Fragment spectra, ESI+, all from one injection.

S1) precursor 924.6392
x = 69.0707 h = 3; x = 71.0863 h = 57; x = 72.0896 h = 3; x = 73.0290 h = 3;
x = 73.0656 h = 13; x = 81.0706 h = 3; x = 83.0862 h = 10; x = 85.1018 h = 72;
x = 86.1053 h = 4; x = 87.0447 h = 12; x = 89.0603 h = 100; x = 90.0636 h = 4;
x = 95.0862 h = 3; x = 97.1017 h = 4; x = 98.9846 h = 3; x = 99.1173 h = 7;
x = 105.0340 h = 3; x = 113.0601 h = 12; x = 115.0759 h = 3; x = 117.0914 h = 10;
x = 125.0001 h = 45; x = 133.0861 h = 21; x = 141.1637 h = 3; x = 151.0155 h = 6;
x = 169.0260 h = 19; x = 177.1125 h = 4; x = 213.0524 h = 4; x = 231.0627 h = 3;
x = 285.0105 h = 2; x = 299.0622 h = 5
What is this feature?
Small ions: 117.0914 C6H13O2+, 113.0601 C6H9O2+, 99.1173 C7H15+, 89.0603 C4H9O2+, 87.0447 C4H7O2+, 85.1018 C6H13+, 83.0862 C6H11+, 73.0656 C4H9O+, 71.0863 C5H11+. RT = 2217 s

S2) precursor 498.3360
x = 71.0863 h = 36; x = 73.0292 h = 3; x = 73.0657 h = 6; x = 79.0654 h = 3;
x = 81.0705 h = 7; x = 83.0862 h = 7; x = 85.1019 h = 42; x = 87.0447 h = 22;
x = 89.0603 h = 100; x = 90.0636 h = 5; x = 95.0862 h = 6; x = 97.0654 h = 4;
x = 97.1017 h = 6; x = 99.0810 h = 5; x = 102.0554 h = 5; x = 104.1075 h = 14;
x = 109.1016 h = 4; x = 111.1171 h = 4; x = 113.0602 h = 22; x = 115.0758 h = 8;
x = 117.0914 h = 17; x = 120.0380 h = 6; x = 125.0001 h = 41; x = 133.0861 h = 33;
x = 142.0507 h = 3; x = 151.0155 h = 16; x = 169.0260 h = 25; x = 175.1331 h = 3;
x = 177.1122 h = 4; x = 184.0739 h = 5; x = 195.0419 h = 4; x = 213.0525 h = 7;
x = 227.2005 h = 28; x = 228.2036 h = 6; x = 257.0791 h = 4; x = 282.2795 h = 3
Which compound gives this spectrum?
Small ions: 117.0914 C6H13O2+, 115.0758 C6H11O2+, 113.0602 C6H9O2+, 104.1075 C5H14NO+, 99.0810 C6H11O+, 97.1017 C7H13+, 95.0862 C7H11+, 89.0603 C4H9O2+, 87.0447 C4H7O2+, 85.1019 C6H13+, 83.0862 C6H11+, 81.0705 C6H9+, 73.0657 C4H9O+, 71.0863 C5H11+. RT = 2217 s

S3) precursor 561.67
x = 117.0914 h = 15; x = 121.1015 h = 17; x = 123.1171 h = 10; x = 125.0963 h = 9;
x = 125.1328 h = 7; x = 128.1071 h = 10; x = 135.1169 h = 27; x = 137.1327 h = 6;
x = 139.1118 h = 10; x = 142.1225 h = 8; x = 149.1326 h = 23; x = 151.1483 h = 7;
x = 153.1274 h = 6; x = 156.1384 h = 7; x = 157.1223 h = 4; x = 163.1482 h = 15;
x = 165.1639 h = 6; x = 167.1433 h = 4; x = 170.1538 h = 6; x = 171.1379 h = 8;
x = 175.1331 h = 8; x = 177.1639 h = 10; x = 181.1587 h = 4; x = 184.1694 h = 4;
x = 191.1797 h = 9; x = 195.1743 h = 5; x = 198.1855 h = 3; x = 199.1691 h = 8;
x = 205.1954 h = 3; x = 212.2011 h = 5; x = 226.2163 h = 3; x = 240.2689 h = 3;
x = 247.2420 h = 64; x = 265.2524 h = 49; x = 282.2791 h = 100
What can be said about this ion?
Small ions: 151.1483 C11H19+, 137.1327 C10H17+, 125.1328 C9H17+, 123.1171 C9H15+, 121.1015 C9H13+, 117.0914 C6H13O2+. RT = 2217 s

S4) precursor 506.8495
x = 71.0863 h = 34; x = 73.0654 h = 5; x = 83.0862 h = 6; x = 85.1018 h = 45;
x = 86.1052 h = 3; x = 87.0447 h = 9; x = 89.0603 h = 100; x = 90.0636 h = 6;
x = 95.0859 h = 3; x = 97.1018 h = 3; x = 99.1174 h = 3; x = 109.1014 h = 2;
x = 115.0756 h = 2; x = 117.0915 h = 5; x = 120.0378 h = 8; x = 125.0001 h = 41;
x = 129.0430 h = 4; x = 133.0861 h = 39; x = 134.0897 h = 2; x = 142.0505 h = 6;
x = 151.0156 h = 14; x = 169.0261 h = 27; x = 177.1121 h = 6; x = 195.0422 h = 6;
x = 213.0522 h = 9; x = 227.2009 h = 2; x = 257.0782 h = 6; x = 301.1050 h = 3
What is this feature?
Small ions: 142.0505 C6H8NO3+, 117.0915 C6H13O2+, 89.0603 C4H9O2+, 87.0447 C4H7O2+, 85.1018 C6H13+, 83.0862 C6H11+, 71.0863 C5H11+. RT = 2218 s

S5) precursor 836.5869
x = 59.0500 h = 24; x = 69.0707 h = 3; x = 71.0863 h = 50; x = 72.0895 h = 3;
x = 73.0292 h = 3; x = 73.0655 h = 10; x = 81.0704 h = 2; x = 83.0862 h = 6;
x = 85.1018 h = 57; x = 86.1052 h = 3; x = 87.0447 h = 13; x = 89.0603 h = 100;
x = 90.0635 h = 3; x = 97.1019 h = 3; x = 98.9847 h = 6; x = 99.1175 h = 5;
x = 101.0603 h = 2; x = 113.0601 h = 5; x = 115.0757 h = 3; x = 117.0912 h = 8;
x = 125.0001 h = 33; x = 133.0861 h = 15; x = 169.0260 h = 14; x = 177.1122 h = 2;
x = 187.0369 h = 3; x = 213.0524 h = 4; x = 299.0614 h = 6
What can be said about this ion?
Small ions: 117.0912 C6H13O2+, 113.0601 C6H9O2+, 89.0603 C4H9O2+, 87.0447 C4H7O2+, 85.1018 C6H13+, 83.0862 C6H11+, 73.0655 C4H9O+, 71.0863 C5H11+, 59.0500 C3H7O+. RT = 2218 s

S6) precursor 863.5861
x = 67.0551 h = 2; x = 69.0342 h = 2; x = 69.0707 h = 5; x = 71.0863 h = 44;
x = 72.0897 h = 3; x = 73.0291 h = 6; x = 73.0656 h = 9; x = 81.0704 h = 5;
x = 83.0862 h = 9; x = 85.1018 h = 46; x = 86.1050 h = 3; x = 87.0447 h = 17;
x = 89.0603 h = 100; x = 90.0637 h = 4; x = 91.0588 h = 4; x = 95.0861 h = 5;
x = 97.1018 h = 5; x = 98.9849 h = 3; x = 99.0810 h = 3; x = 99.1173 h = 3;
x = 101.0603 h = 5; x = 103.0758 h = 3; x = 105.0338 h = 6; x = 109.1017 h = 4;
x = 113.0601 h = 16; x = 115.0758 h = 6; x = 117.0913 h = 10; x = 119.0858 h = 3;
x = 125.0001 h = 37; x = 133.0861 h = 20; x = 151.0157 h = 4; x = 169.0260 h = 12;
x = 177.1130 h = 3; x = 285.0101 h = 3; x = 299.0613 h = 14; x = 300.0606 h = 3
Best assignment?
Small ions: 117.0913 C6H13O2+, 115.0758 C6H11O2+, 113.0601 C6H9O2+, 101.0603 C5H9O2+, 95.0861 C7H11+, 89.0603 C4H9O2+, 87.0447 C4H7O2+, 85.1018 C6H13+, 83.0862 C6H11+, 81.0704 C6H9+, 73.0656 C4H9O+, 73.0291 C3H5O2+, 71.0863 C5H11+, 69.0707 C5H9+. RT = 2218 s

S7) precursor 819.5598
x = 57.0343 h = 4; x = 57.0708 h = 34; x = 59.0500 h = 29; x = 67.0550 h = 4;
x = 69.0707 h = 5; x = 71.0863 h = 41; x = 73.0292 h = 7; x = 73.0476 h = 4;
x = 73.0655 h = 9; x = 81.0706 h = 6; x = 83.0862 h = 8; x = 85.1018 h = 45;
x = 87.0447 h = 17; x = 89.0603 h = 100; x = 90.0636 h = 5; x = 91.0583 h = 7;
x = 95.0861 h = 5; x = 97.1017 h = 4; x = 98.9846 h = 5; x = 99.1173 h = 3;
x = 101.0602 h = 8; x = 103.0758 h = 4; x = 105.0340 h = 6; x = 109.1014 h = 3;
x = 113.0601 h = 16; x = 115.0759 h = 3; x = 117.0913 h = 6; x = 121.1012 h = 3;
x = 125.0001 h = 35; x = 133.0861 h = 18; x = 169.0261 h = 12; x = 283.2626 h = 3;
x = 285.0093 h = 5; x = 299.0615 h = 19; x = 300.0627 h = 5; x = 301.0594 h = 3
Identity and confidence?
Small ions: 117.0913 C6H13O2+, 113.0601 C6H9O2+, 101.0602 C5H9O2+, 95.0861 C7H11+, 89.0603 C4H9O2+, 87.0447 C4H7O2+, 85.1018 C6H13+, 83.0862 C6H11+, 81.0706 C6H9+, 73.0655 C4H9O+, 73.0292 C3H5O2+, 71.0863 C5H11+, 69.0707 C5H9+, 59.0500 C3H7O+, 57.0708 C4H9+. RT = 2219 s

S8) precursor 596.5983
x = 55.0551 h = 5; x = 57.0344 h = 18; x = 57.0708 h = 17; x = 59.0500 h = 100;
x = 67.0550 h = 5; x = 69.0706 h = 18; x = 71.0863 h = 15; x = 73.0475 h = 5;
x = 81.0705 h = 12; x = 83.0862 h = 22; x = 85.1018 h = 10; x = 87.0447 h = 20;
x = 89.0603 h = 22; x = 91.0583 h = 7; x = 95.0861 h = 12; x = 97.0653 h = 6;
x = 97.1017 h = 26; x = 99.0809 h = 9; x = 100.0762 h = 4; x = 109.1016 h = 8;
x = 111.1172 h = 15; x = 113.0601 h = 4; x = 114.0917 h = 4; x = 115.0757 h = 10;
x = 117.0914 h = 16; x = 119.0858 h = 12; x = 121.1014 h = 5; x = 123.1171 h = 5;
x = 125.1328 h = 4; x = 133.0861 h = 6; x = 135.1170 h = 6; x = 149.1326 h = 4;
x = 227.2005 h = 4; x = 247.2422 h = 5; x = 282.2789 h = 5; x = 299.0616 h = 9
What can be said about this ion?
Small ions: 135.1170 C10H15+, 119.0858 C9H11+, 117.0914 C6H13O2+, 115.0757 C6H11O2+, 111.1172 C8H15+, 109.1016 C8H13+, 99.0809 C6H11O+, 97.1017 C7H13+, 97.0653 C6H9O+, 95.0861 C7H11+, 89.0603 C4H9O2+, 87.0447 C4H7O2+, 85.1018 C6H13+, 83.0862 C6H11+, 81.0705 C6H9+, 71.0863 C5H11+, 69.0706 C5H9+, 59.0500 C3H7O+, 57.0708 C4H9+, 57.0344 C3H5O+, 55.0551 C4H7+. RT = 2219 s

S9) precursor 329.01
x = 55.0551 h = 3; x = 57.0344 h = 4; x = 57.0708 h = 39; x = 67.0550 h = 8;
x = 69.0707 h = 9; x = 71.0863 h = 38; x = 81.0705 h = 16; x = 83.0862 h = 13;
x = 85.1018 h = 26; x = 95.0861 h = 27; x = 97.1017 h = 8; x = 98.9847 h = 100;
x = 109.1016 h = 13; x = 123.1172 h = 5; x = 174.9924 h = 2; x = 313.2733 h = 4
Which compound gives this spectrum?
Small ions: 123.1172 C9H15+, 109.1016 C8H13+, 97.1017 C7H13+, 95.0861 C7H11+, 85.1018 C6H13+, 83.0862 C6H11+, 81.0705 C6H9+, 71.0863 C5H11+, 69.0707 C5H9+, 67.0550 C5H7+, 57.0708 C4H9+. RT = 2220 s

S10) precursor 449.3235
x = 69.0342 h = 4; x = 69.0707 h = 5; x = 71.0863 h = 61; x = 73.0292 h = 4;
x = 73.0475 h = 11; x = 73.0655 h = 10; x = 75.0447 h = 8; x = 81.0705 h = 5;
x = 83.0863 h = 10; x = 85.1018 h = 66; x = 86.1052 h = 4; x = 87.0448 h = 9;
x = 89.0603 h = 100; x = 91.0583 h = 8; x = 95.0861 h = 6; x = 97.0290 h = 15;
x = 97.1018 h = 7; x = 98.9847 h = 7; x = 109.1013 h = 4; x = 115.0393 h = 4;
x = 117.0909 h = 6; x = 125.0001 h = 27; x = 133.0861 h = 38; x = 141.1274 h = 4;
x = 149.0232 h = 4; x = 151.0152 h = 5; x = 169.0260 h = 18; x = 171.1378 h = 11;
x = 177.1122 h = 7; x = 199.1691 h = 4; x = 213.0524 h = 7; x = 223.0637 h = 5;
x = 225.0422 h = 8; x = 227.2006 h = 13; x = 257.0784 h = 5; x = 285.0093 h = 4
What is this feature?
Small ions: 97.1018 C7H13+, 97.0290 C5H5O2+, 95.0861 C7H11+, 89.0603 C4H9O2+, 87.0448 C4H7O2+, 85.1018 C6H13+, 83.0863 C6H11+, 75.0447 C3H7O2+, 73.0655 C4H9O+, 71.0863 C5H11+. RT = 2220 s

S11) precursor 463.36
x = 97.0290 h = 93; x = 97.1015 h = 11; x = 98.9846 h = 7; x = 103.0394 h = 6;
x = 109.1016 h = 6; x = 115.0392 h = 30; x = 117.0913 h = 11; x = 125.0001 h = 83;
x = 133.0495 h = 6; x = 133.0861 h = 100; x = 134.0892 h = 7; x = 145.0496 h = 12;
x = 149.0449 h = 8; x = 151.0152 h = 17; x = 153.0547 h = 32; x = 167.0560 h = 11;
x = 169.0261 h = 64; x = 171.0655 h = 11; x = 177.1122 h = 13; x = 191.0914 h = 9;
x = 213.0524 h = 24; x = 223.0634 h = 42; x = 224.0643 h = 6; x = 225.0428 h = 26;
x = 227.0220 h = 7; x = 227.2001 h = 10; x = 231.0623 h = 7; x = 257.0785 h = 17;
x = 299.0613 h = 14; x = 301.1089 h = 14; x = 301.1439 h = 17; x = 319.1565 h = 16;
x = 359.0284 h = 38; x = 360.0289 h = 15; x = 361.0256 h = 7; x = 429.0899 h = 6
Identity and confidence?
Small ions: 117.0913 C6H13O2+, 115.0392 C5H7O3+, 109.1016 C8H13+, 103.0394 C4H7O3+, 97.1015 C7H13+, 97.0290 C5H5O2+. RT = 2221 s

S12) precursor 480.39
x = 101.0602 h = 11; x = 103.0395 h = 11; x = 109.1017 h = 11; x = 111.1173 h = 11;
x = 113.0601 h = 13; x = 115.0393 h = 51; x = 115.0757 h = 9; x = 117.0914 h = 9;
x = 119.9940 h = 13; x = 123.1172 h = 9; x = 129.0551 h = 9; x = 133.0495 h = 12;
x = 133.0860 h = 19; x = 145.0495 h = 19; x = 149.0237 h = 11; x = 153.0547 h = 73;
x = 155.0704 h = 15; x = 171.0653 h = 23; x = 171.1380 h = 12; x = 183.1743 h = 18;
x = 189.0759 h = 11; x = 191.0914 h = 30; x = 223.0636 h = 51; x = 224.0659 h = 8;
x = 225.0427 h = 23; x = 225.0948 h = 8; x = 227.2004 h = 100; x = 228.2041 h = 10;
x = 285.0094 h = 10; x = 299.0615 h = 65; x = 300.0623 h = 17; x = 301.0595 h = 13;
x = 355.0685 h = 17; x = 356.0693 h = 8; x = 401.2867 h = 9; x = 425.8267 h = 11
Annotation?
Small ions: 129.0551 C6H9O3+, 123.1172 C9H15+, 117.0914 C6H13O2+, 115.0757 C6H11O2+, 115.0393 C5H7O3+, 113.0601 C6H9O2+, 111.1173 C8H15+, 109.1017 C8H13+, 103.0395 C4H7O3+, 101.0602 C5H9O2+. RT = 2221 s

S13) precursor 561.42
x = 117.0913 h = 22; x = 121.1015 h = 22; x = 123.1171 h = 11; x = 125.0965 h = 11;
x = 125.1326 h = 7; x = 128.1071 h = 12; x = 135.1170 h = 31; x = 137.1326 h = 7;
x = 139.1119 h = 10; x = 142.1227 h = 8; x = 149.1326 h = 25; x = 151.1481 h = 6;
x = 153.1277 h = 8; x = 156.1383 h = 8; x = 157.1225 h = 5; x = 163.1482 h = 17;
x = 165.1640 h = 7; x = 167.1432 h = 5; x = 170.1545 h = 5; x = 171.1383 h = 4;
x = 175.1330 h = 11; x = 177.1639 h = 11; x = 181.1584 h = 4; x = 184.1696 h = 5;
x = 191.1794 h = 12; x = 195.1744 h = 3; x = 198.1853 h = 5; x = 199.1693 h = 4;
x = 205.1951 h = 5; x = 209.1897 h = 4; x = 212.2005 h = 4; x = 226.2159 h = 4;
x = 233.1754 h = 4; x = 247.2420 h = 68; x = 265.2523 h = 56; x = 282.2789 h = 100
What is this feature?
Small ions: 170.1545 C10H20NO+, 137.1326 C10H17+, 135.1170 C10H15+, 125.1326 C9H17+, 125.0965 C8H13O+, 123.1171 C9H15+, 121.1015 C9H13+, 117.0913 C6H13O2+. RT = 2222 s

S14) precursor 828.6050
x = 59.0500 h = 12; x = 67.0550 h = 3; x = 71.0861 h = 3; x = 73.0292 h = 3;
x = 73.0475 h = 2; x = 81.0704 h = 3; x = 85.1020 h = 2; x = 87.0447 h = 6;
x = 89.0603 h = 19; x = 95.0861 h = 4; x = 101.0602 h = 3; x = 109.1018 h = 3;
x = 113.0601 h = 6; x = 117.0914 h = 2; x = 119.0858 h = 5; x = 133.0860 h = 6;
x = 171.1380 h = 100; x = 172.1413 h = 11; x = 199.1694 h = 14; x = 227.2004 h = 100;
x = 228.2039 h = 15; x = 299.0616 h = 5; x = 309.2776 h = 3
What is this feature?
Small ions: 119.0858 C9H11+, 113.0601 C6H9O2+, 89.0603 C4H9O2+, 87.0447 C4H7O2+, 59.0500 C3H7O+. RT = 2225 s

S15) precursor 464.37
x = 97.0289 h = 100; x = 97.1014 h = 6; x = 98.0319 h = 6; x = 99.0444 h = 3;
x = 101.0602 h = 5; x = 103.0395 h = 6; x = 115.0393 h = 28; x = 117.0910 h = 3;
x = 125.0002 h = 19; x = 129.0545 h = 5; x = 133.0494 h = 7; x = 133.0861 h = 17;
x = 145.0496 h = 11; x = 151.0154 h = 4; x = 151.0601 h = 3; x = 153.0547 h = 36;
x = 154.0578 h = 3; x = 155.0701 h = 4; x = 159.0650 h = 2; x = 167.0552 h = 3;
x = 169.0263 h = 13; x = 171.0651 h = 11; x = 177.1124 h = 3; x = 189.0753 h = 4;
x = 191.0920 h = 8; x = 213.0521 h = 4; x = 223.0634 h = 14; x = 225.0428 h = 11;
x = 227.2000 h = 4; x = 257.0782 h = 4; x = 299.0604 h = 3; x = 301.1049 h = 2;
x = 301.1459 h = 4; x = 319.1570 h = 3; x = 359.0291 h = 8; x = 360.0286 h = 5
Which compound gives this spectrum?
Small ions: 115.0393 C5H7O3+, 103.0395 C4H7O3+, 97.1014 C7H13+, 97.0289 C5H5O2+. RT = 2225 s

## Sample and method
Organism: Theonella swinhoei
Mass spectrometer: Q Exactive
Preparation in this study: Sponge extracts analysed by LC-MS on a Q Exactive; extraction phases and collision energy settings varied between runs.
Study: Theonella swinhoei (white chemotype)
